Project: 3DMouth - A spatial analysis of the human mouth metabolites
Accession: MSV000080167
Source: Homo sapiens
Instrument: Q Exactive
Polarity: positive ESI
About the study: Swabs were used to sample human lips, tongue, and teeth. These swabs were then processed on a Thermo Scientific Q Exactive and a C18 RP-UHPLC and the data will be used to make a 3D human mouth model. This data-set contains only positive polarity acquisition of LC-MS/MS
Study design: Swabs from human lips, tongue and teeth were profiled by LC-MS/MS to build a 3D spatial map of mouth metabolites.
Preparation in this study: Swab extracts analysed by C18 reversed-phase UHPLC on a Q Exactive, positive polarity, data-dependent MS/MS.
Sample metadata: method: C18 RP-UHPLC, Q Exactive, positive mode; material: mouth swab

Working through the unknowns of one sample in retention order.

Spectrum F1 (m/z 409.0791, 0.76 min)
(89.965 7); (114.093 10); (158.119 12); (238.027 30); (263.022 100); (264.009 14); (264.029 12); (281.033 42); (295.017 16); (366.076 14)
Precursor loses HNCO to 366.076, C6H10O4 to 263.022. Small ions: 158.119 C8H16NO2+.

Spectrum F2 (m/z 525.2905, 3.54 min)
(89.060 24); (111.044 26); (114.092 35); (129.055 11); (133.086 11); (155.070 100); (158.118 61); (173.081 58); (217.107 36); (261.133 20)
Likely formula C24H44O12 ([M+H]+, ion C24H45O12+).
Peak formulas, by exact mass: 89.060: C4H9O2+; 111.044: C6H7O2+; 129.055: C6H9O3+; 133.086: C6H13O3+; 217.107: C10H17O5+; 261.133: C12H21O6+

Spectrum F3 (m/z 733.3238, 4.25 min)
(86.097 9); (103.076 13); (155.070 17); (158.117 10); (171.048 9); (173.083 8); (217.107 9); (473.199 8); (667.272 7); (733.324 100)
Small ions: 86.097 C5H12N+. Possible markers: 86.097 (leucine or isoleucine immonium).

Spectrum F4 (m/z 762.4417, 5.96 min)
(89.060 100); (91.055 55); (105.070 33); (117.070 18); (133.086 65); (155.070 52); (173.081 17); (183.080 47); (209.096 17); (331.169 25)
Small ions: 89.060 C4H9O2+. Possible markers: 89.060 (polyethylene glycol unit).

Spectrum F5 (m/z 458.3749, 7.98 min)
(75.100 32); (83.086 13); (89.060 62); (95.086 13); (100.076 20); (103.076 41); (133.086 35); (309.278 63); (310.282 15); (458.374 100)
Small ions: 89.060 C4H9O2+, 83.086 C6H11+. Possible markers: 89.060 (polyethylene glycol unit).

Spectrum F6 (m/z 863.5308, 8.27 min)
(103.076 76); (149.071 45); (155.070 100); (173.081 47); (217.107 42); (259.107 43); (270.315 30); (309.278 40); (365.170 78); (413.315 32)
No annotation.

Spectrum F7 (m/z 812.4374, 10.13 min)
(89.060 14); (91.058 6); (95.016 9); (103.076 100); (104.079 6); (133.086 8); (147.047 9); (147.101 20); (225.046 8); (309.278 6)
Small ions: 89.060 C4H9O2+.

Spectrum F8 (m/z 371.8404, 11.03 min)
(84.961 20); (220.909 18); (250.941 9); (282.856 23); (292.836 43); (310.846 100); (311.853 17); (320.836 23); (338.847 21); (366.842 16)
Best ion formula, uncertain: C9H4BrKNO4S2+.
